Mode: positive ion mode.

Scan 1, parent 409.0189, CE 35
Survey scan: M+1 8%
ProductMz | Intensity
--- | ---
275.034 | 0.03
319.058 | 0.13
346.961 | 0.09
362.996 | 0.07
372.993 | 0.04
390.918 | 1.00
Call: Likely inorganic or metal-containing ion. A better scan would help confirm this. Elutes at 10.2 min.

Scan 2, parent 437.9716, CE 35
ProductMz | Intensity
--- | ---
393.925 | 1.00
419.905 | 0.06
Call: Likely inorganic or metal-containing ion. A better scan would help confirm this. Elutes at 10.2 min.

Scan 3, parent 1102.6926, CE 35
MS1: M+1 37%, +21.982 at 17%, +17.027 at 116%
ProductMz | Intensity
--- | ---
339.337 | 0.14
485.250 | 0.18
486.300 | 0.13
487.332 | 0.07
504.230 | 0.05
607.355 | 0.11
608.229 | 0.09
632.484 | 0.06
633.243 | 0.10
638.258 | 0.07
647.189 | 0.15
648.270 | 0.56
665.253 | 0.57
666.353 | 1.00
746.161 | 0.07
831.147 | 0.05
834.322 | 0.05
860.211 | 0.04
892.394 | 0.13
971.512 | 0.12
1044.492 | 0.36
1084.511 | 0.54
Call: Likely Aureobasidin A, CCC(C)C1NC(=O)C2CCCN2C(=O)C(Cc2ccccc2)N(C)C(=O)C(Cc2ccccc2)NC(=O)C(C(C)C)N(C)C(=O)C(C(C)CC)OC(=O)C(C(C)(C)O)N(C)C(=O)C(CC(C)C)NC(=O)C(C(C)C)N(C)C1=O or a close isomer (C60H92N8O11, [M+H]+). The selected precursor is its M+1 isotope peak. Elutes at 9.7 min.

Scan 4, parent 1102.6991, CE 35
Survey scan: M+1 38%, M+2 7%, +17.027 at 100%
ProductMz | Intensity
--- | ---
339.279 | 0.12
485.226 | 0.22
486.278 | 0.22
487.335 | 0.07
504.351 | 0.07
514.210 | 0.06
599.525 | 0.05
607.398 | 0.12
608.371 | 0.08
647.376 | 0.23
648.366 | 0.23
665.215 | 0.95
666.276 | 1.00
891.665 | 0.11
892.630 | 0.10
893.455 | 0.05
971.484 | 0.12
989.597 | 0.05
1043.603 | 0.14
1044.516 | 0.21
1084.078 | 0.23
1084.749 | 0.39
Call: [M+H]+ of C60H92N8O11; a weak lead is Aureobasidin A, CCC(C)C1NC(=O)C2CCCN2C(=O)C(Cc2ccccc2)N(C)C(=O)C(Cc2ccccc2)NC(=O)C(C(C)C)N(C)C(=O)C(C(C)CC)OC(=O)C(C(C)(C)O)N(C)C(=O)C(CC(C)C)NC(=O)C(C(C)C)N(C)C1=O or something close to it. The selected precursor is its M+1 isotope peak. Elutes at 9.5 min.

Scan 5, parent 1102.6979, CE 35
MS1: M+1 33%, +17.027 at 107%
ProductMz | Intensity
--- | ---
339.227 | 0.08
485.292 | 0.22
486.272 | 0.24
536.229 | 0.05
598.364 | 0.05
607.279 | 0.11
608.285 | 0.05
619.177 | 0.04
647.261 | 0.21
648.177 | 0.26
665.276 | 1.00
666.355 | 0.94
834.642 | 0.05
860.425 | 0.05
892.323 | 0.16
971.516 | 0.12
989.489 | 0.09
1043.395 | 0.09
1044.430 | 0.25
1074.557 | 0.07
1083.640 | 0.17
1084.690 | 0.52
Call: [M+H]+ of C60H92N8O11; a weak lead is Aureobasidin A, CCC(C)C1NC(=O)C2CCCN2C(=O)C(Cc2ccccc2)N(C)C(=O)C(Cc2ccccc2)NC(=O)C(C(C)C)N(C)C(=O)C(C(C)CC)OC(=O)C(C(C)(C)O)N(C)C(=O)C(CC(C)C)NC(=O)C(C(C)C)N(C)C1=O or something close to it. The selected precursor is its M+1 isotope peak. Elutes at 9.3 min.

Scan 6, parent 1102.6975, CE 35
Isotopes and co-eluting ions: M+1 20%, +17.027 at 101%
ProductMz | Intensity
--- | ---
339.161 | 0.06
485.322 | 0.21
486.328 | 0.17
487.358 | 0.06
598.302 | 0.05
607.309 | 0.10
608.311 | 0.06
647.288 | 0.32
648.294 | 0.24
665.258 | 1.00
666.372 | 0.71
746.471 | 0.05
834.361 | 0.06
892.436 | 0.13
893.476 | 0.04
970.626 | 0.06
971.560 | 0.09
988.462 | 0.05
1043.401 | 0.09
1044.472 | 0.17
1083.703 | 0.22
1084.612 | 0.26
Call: [M+H]+ of C60H92N8O11; a weak lead is Aureobasidin A, CCC(C)C1NC(=O)C2CCCN2C(=O)C(Cc2ccccc2)N(C)C(=O)C(Cc2ccccc2)NC(=O)C(C(C)C)N(C)C(=O)C(C(C)CC)OC(=O)C(C(C)(C)O)N(C)C(=O)C(CC(C)C)NC(=O)C(C(C)C)N(C)C1=O or something close to it. The selected precursor is its M+1 isotope peak. Elutes at 9.1 min.

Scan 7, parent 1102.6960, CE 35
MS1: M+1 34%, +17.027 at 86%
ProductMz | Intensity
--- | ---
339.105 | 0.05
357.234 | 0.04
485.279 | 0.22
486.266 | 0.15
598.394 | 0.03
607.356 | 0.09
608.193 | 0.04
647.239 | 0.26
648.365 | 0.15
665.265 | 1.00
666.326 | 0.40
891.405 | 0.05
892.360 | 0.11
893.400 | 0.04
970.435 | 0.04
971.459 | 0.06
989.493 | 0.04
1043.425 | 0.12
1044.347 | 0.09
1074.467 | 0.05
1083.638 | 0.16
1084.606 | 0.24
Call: [M+H]+ of C60H92N8O11; a weak lead is Aureobasidin A, CCC(C)C1NC(=O)C2CCCN2C(=O)C(Cc2ccccc2)N(C)C(=O)C(Cc2ccccc2)NC(=O)C(C(C)C)N(C)C(=O)C(C(C)CC)OC(=O)C(C(C)(C)O)N(C)C(=O)C(CC(C)C)NC(=O)C(C(C)C)N(C)C1=O or something close to it. The selected precursor is its M+1 isotope peak. Elutes at 9.0 min.

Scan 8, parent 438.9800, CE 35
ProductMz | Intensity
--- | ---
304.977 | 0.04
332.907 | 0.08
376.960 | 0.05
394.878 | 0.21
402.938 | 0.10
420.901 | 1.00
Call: Likely inorganic or metal-containing ion. A better scan would help confirm this. Elutes at 10.2 min.

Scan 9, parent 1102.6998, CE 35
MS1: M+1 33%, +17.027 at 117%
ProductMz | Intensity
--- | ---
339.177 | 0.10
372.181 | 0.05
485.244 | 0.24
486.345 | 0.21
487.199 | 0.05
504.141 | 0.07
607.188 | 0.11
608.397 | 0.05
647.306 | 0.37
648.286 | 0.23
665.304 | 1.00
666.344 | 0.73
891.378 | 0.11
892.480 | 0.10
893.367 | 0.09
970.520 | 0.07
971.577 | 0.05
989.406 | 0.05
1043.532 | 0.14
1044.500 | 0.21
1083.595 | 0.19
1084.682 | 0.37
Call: [M+H]+ of C60H92N8O11; a weak lead is Aureobasidin A, CCC(C)C1NC(=O)C2CCCN2C(=O)C(Cc2ccccc2)N(C)C(=O)C(Cc2ccccc2)NC(=O)C(C(C)C)N(C)C(=O)C(C(C)CC)OC(=O)C(C(C)(C)O)N(C)C(=O)C(CC(C)C)NC(=O)C(C(C)C)N(C)C1=O or something close to it. Class: Peptidomimetics. The selected precursor is its M+1 isotope peak. Elutes at 9.6 min.

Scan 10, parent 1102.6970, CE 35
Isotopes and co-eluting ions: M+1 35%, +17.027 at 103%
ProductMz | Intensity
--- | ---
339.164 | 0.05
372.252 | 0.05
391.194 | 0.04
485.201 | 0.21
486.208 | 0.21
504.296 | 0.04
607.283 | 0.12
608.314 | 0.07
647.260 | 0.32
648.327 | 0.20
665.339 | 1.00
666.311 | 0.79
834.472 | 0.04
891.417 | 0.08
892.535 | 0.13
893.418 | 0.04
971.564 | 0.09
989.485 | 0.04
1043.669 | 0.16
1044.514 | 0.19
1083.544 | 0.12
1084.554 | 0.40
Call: [M+H]+ of C60H92N8O11; a weak lead is Aureobasidin A, CCC(C)C1NC(=O)C2CCCN2C(=O)C(Cc2ccccc2)N(C)C(=O)C(Cc2ccccc2)NC(=O)C(C(C)C)N(C)C(=O)C(C(C)CC)OC(=O)C(C(C)(C)O)N(C)C(=O)C(CC(C)C)NC(=O)C(C(C)C)N(C)C1=O or something close to it. The selected precursor is its M+1 isotope peak. Elutes at 9.2 min.

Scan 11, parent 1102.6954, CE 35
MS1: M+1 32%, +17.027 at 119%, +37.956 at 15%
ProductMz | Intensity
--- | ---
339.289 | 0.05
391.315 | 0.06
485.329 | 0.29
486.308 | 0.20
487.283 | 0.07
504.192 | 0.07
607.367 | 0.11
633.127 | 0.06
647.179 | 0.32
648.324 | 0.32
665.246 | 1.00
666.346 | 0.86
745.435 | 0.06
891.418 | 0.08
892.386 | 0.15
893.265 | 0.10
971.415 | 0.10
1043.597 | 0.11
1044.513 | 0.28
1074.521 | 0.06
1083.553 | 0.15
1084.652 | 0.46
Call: [M+H]+ of C60H92N8O11; a weak lead is Aureobasidin A, CCC(C)C1NC(=O)C2CCCN2C(=O)C(Cc2ccccc2)N(C)C(=O)C(Cc2ccccc2)NC(=O)C(C(C)C)N(C)C(=O)C(C(C)CC)OC(=O)C(C(C)(C)O)N(C)C(=O)C(CC(C)C)NC(=O)C(C(C)C)N(C)C1=O or something close to it. The selected precursor is its M+1 isotope peak. Elutes at 9.4 min.

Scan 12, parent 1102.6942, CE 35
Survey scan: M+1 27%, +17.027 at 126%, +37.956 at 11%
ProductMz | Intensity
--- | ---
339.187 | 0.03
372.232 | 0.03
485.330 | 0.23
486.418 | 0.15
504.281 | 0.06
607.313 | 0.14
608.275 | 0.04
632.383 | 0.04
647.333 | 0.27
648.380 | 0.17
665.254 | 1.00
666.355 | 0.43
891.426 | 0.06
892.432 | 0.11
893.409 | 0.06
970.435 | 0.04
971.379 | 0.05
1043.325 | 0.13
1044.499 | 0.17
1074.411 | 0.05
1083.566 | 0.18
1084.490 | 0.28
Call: [M+H]+ of C60H92N8O11; a weak lead is Aureobasidin A, CCC(C)C1NC(=O)C2CCCN2C(=O)C(Cc2ccccc2)N(C)C(=O)C(Cc2ccccc2)NC(=O)C(C(C)C)N(C)C(=O)C(C(C)CC)OC(=O)C(C(C)(C)O)N(C)C(=O)C(CC(C)C)NC(=O)C(C(C)C)N(C)C1=O or something close to it. The selected precursor is its M+1 isotope peak. Elutes at 9.5 min.

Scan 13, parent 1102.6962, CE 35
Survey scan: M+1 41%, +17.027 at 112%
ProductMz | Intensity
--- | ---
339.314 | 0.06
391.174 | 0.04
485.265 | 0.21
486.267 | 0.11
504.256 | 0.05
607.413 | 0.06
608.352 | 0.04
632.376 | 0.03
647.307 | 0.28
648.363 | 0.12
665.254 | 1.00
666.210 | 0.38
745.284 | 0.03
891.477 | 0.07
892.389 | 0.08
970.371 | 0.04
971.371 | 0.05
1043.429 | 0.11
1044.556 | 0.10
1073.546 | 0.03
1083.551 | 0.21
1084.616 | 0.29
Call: [M+H]+ of C60H92N8O11; a weak lead is Aureobasidin A, CCC(C)C1NC(=O)C2CCCN2C(=O)C(Cc2ccccc2)N(C)C(=O)C(Cc2ccccc2)NC(=O)C(C(C)C)N(C)C(=O)C(C(C)CC)OC(=O)C(C(C)(C)O)N(C)C(=O)C(CC(C)C)NC(=O)C(C(C)C)N(C)C1=O or something close to it. The selected precursor is its M+1 isotope peak. Elutes at 9.1 min.

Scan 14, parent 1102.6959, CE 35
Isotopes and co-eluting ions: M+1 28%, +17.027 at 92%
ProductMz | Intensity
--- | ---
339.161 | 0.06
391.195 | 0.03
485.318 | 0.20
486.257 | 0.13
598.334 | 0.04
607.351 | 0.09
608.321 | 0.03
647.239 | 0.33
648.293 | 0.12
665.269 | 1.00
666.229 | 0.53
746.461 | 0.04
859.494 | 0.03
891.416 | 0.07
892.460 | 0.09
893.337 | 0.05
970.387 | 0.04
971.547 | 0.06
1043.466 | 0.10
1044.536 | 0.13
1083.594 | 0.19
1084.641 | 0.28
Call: [M+H]+ of C60H92N8O11; a weak lead is Aureobasidin A, CCC(C)C1NC(=O)C2CCCN2C(=O)C(Cc2ccccc2)N(C)C(=O)C(Cc2ccccc2)NC(=O)C(C(C)C)N(C)C(=O)C(C(C)CC)OC(=O)C(C(C)(C)O)N(C)C(=O)C(CC(C)C)NC(=O)C(C(C)C)N(C)C1=O or something close to it. The selected precursor is its M+1 isotope peak. Elutes at 8.9 min.

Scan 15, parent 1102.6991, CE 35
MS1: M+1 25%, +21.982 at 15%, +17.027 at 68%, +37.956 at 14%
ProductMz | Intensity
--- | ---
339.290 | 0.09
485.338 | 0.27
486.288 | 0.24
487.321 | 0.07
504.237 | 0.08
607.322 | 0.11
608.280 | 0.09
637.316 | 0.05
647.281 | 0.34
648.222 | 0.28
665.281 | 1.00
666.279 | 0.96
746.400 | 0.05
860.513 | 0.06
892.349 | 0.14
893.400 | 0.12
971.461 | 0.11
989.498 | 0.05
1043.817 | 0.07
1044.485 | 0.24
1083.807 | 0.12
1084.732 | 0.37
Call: [M+H]+ of C60H92N8O11; a weak lead is Aureobasidin A, CCC(C)C1NC(=O)C2CCCN2C(=O)C(Cc2ccccc2)N(C)C(=O)C(Cc2ccccc2)NC(=O)C(C(C)C)N(C)C(=O)C(C(C)CC)OC(=O)C(C(C)(C)O)N(C)C(=O)C(CC(C)C)NC(=O)C(C(C)C)N(C)C1=O or something close to it. The selected precursor is its M+1 isotope peak. Elutes at 9.2 min.

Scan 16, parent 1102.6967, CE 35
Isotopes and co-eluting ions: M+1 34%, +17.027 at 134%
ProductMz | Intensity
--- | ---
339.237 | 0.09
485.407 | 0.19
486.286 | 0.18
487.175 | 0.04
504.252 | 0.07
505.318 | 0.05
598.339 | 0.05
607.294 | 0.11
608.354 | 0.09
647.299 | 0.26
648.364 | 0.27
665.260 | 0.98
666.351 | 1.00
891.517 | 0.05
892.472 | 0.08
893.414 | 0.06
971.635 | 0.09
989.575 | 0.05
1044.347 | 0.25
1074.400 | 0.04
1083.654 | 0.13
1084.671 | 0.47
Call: [M+H]+ of C60H92N8O11; a weak lead is Aureobasidin A, CCC(C)C1NC(=O)C2CCCN2C(=O)C(Cc2ccccc2)N(C)C(=O)C(Cc2ccccc2)NC(=O)C(C(C)C)N(C)C(=O)C(C(C)CC)OC(=O)C(C(C)(C)O)N(C)C(=O)C(CC(C)C)NC(=O)C(C(C)C)N(C)C1=O or something close to it. Class: Peptidomimetics. The selected precursor is its M+1 isotope peak. Elutes at 9.6 min.

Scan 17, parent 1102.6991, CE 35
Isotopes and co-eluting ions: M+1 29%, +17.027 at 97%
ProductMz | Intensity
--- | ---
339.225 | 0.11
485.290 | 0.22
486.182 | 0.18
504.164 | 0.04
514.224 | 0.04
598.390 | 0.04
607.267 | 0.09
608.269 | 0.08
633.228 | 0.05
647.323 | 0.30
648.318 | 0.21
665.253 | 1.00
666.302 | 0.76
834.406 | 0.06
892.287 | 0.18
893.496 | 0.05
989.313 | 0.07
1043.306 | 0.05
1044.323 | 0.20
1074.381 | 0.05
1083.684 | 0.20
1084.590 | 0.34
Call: [M+H]+ of C60H92N8O11; a weak lead is Aureobasidin A, CCC(C)C1NC(=O)C2CCCN2C(=O)C(Cc2ccccc2)N(C)C(=O)C(Cc2ccccc2)NC(=O)C(C(C)C)N(C)C(=O)C(C(C)CC)OC(=O)C(C(C)(C)O)N(C)C(=O)C(CC(C)C)NC(=O)C(C(C)C)N(C)C1=O or something close to it. Class: Peptidomimetics. The selected precursor is its M+1 isotope peak. Elutes at 9.5 min.

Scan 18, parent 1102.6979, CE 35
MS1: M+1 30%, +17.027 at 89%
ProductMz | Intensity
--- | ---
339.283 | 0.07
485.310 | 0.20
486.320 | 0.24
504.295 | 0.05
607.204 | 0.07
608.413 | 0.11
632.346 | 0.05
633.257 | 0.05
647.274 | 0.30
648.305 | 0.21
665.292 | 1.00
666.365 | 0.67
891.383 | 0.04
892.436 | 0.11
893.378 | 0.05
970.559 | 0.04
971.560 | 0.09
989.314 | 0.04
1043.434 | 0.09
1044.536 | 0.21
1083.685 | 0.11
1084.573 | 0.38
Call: [M+H]+ of C60H92N8O11; a weak lead is Aureobasidin A, CCC(C)C1NC(=O)C2CCCN2C(=O)C(Cc2ccccc2)N(C)C(=O)C(Cc2ccccc2)NC(=O)C(C(C)C)N(C)C(=O)C(C(C)CC)OC(=O)C(C(C)(C)O)N(C)C(=O)C(CC(C)C)NC(=O)C(C(C)C)N(C)C1=O or something close to it. The selected precursor is its M+1 isotope peak. Elutes at 9.3 min.

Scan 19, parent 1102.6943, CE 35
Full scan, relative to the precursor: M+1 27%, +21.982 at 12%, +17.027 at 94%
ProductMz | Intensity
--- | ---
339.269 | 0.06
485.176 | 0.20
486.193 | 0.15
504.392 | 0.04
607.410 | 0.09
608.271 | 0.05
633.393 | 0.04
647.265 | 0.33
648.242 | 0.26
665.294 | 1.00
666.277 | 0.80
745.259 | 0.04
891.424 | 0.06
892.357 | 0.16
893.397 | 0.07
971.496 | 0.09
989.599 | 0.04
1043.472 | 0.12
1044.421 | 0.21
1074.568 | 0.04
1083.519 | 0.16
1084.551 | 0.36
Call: [M+H]+ of C60H92N8O11; a weak lead is Aureobasidin A, CCC(C)C1NC(=O)C2CCCN2C(=O)C(Cc2ccccc2)N(C)C(=O)C(Cc2ccccc2)NC(=O)C(C(C)C)N(C)C(=O)C(C(C)CC)OC(=O)C(C(C)(C)O)N(C)C(=O)C(CC(C)C)NC(=O)C(C(C)C)N(C)C1=O or something close to it. Class: Peptidomimetics. The selected precursor is its M+1 isotope peak. Elutes at 9.6 min.

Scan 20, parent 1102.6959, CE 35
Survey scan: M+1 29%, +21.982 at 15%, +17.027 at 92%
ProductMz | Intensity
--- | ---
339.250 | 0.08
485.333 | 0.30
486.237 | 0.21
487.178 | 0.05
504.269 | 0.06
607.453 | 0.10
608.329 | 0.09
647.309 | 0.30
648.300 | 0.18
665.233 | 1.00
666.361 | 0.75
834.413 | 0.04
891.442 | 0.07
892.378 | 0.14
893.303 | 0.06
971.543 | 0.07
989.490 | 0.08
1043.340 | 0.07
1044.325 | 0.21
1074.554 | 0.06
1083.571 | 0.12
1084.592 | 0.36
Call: [M+H]+ of C60H92N8O11; a weak lead is Aureobasidin A, CCC(C)C1NC(=O)C2CCCN2C(=O)C(Cc2ccccc2)N(C)C(=O)C(Cc2ccccc2)NC(=O)C(C(C)C)N(C)C(=O)C(C(C)CC)OC(=O)C(C(C)(C)O)N(C)C(=O)C(CC(C)C)NC(=O)C(C(C)C)N(C)C1=O or something close to it. The selected precursor is its M+1 isotope peak. Elutes at 9.7 min.

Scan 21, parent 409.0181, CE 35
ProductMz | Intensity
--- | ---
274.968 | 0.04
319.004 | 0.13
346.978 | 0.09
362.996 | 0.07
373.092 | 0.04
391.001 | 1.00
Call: Likely inorganic or metal-containing ion. A better scan would help confirm this. Elutes at 10.2 min.

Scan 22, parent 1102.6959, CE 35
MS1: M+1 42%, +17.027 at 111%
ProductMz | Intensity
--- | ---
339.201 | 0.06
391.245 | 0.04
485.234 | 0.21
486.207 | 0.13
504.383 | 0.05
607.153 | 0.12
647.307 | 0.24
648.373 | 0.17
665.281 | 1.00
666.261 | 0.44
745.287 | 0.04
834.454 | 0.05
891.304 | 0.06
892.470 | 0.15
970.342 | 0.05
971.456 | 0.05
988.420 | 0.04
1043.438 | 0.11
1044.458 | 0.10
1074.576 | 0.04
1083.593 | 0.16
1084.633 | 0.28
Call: [M+H]+ of C60H92N8O11; a weak lead is Aureobasidin A, CCC(C)C1NC(=O)C2CCCN2C(=O)C(Cc2ccccc2)N(C)C(=O)C(Cc2ccccc2)NC(=O)C(C(C)C)N(C)C(=O)C(C(C)CC)OC(=O)C(C(C)(C)O)N(C)C(=O)C(CC(C)C)NC(=O)C(C(C)C)N(C)C1=O or something close to it. The selected precursor is its M+1 isotope peak. Elutes at 9.3 min.

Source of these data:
Source given for the study: Brassica oleracea var. capitata
MS platform: LTQ-FT (Thermo Fisher Scientific)
Run details: organism: Brassica oleracea var. capitata; tissue: leaf; cultivar: Teruyoshi
Study: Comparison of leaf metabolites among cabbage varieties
